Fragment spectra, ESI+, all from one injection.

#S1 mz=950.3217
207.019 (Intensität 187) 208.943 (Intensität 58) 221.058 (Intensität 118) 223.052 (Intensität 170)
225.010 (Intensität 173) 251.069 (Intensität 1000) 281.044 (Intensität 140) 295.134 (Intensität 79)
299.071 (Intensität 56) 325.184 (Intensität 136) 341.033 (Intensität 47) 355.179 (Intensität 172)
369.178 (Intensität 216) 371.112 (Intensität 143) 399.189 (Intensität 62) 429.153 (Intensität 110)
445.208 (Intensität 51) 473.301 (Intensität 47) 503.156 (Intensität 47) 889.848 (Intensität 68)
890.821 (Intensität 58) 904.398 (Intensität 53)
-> Likely siloxane background ion. A better scan would help confirm this. Retention time: 3988 s.

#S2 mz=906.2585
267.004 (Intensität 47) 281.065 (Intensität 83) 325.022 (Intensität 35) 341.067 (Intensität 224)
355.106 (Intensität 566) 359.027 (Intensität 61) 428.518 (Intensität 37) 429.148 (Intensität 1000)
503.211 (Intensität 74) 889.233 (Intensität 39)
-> Likely siloxane background ion. A better scan would help confirm this. Retention time: 3996 s.

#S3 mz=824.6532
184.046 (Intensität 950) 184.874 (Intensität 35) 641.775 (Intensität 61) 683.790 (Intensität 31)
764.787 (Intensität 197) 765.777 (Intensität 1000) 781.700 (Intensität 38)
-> Ion formula probably C48H91NO7P+. A better scan would help confirm this. Much of the strong signal is not assigned to this ion. Retention time: 4010 s.

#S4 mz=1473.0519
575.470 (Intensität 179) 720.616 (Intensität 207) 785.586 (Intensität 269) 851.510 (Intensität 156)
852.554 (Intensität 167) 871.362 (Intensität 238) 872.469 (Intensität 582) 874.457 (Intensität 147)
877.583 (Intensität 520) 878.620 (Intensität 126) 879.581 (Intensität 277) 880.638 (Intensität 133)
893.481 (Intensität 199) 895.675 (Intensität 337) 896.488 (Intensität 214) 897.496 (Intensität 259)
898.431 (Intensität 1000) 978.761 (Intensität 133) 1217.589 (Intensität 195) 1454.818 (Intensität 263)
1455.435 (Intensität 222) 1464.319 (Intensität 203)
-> Ion formula probably C81H152NO17P2+. A better scan would help confirm this. Much of the strong signal is not assigned to this ion. Retention time: 4017 s.

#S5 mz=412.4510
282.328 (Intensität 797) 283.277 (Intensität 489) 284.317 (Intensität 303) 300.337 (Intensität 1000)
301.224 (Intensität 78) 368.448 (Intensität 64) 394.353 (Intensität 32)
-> Ion formula C27H58NO+; adduct and structure open. A better scan would help confirm this. Retention time: 4032 s.

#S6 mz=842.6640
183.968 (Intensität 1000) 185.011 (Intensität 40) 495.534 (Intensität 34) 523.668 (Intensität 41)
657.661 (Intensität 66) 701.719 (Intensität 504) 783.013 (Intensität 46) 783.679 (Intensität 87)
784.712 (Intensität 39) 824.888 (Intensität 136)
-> Ion formula probably C48H93NO8P+. A better scan would help confirm this. Much of the strong signal is not assigned to this ion. Retention time: 4035 s.

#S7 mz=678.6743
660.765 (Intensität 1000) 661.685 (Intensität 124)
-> Likely inorganic or metal-containing ion. Retention time: 4039 s.

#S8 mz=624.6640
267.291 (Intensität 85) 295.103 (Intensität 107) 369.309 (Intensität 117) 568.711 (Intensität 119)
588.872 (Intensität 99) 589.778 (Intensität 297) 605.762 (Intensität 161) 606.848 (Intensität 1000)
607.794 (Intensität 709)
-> Likely inorganic or metal-containing ion. Retention time: 4045 s.

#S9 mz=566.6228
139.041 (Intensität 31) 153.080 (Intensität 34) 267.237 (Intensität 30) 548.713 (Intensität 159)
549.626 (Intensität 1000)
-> Ion formula probably C38H80NO+. A better scan would help confirm this. Retention time: 4051 s.

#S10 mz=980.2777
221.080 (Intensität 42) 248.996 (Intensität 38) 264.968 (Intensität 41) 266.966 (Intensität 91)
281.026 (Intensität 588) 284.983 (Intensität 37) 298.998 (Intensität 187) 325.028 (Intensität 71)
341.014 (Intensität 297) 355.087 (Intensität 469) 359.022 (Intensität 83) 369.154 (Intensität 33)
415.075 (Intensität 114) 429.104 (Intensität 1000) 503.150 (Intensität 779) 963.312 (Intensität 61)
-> Likely siloxane background ion. A better scan would help confirm this. Retention time: 4057 s.

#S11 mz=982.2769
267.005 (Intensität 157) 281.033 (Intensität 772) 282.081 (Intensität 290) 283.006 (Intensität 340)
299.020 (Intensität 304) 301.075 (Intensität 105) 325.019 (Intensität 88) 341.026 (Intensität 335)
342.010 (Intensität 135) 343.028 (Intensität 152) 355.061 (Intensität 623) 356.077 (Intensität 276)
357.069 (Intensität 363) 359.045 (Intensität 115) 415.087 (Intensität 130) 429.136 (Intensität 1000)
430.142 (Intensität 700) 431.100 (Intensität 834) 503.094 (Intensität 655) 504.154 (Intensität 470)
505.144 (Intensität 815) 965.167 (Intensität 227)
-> Likely siloxane background ion. A better scan would help confirm this. Retention time: 4058 s.

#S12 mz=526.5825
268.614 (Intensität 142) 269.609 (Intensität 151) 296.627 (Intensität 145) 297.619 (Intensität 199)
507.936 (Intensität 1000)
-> Likely inorganic or metal-containing ion. A better scan would help confirm this. Retention time: 4067 s.

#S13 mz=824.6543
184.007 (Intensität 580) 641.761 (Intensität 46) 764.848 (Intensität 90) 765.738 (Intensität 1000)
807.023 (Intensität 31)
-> Ion formula probably C48H91NO7P+. A better scan would help confirm this. Much of the strong signal is not assigned to this ion. Retention time: 4087 s.

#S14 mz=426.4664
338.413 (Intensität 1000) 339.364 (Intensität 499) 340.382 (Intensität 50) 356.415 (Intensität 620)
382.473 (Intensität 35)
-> Ion formula C28H60NO+; adduct and structure open. A better scan would help confirm this. Much of the strong signal is not assigned to this ion. Retention time: 4108 s.

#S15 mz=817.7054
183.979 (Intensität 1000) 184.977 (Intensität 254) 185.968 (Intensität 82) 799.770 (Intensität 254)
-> Ion formula probably C47H96N2O6P+. What was isolated is the M+2 isotope of that ion. Retention time: 4111 s.

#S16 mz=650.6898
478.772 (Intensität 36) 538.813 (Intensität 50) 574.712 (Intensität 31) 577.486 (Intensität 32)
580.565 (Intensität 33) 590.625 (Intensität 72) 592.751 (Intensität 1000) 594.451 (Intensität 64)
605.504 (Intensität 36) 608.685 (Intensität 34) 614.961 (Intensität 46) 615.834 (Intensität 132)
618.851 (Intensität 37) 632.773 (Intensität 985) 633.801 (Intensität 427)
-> Likely inorganic or metal-containing ion. Retention time: 4124 s.

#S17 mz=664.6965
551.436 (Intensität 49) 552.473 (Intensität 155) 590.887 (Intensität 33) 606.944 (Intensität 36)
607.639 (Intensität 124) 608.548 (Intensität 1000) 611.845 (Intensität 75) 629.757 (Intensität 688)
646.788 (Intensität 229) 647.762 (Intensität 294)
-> Ion formula probably C44H90NO2+. A better scan would help confirm this. Much of the strong signal is not assigned to this ion. Retention time: 4125 s.

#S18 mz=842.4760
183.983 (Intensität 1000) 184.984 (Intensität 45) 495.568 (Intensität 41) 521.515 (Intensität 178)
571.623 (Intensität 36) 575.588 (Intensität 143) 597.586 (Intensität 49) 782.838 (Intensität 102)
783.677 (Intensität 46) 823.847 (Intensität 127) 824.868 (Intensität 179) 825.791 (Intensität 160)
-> Ion formula probably C41H64N9O10+. A better scan would help confirm this. Retention time: 4134 s.
Chance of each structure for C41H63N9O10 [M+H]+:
NCCCC(CC(=O)NC1CCCCC1C(=O)NC(CC(=O)NC(CCC(=O)O)CC(=O)O)Cc1c[nH]c2ccccc12)NC(=O)CC(CO)NC(=O)C1CNCCC1N: 0.11
not listed: 0.89

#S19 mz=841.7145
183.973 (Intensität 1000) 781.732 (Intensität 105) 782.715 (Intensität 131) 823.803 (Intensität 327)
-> Ion formula C49H98N2O6P+; adduct and structure open. A better scan would help confirm this. Much of the strong signal is not assigned to this ion. Retention time: 4135 s.

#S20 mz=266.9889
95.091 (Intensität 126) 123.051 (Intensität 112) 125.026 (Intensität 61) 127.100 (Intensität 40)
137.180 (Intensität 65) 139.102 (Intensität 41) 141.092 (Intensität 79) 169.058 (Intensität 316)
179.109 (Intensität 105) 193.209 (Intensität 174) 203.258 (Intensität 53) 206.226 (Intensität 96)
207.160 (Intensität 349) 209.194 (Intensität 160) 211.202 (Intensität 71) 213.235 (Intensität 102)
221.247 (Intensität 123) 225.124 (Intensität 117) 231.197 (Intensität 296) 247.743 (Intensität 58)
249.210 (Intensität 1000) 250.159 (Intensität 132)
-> Likely inorganic or metal-containing ion. A better scan would help confirm this. Retention time: 4140 s.

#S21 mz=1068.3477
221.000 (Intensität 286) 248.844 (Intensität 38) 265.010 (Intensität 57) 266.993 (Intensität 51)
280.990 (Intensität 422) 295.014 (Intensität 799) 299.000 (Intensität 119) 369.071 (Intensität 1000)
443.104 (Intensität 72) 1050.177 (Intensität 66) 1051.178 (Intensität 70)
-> Likely siloxane background ion. A better scan would help confirm this. Retention time: 4143 s.

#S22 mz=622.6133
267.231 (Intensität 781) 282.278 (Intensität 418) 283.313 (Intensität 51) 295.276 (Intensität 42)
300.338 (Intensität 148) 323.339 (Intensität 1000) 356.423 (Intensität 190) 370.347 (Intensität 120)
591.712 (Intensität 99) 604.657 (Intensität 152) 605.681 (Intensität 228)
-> Ion formula probably C40H80NO3+. Retention time: 4159 s.

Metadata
Source: Homo sapiens
Mass spectrometer: LTQ Orbitrap Velos
Treatment: icMERS-CoV infection
Material: primary lung fibroblasts
Method: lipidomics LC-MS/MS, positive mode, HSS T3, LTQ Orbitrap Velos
Time: 12 h
Dataset: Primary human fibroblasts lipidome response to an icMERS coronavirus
